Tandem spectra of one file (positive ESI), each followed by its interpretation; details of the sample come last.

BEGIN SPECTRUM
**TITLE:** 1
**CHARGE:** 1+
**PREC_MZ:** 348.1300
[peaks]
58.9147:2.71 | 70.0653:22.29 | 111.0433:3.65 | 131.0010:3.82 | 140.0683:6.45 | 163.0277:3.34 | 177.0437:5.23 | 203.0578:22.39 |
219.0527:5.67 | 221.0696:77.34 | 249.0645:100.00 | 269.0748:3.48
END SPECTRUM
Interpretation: Small ions: 70.0653 C4H8N+. Often a marker: 70.0653 (proline immonium); isomers are possible. RT = 0.5 min

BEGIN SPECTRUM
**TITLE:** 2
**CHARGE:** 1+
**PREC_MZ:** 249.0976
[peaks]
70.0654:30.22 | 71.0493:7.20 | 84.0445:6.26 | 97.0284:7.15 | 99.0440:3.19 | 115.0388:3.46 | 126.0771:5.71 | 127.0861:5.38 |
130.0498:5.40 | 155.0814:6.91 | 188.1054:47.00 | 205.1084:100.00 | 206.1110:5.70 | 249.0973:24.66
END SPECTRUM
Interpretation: Precursor loses CO2 to 205.1084. Candidate ion formulas, none certain: C11H13N4O3+ (86% of fragment height). The first would be C11H12N4O3 as [M+H]+. Assuming C11H13N4O3+: main product ions: 205.1084 C10H13N4O+, 155.0814 C7H11N2O2+, 130.0498 C5H8NO3+, 97.0284 C5H5O2+, 84.0445 C4H6NO+, 71.0493 C4H7O+, 70.0654 C4H8N+. RT = 0.4 min

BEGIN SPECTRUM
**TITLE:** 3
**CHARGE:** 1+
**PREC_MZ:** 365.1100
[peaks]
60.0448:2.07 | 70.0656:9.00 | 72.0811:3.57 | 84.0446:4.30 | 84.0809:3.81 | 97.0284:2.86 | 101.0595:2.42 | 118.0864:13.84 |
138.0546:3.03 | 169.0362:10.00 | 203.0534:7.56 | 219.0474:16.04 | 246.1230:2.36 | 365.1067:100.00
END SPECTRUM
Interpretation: Small ions: 118.0864 C5H12NO2+, 101.0595 C5H9O2+, 97.0284 C5H5O2+, 84.0809 C5H10N+, 84.0446 C4H6NO+, 72.0811 C4H10N+, 70.0656 C4H8N+, 60.0448 C2H6NO+. Often a marker: 84.0809 (lysine or pipecolate immonium), 84.0446 (glutamate or glutamine fragment), 70.0656 (proline immonium); isomers are possible. RT = 0.3 min

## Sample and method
Organism: Homo sapiens
Instrument: Q Exactive
Preparation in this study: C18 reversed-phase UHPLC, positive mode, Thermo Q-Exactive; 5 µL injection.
Sample: method: C18 reversed-phase, positive mode, Q Exactive; time: 10:00
Data set: SEED - - part 1 Jan 2018
MassIVE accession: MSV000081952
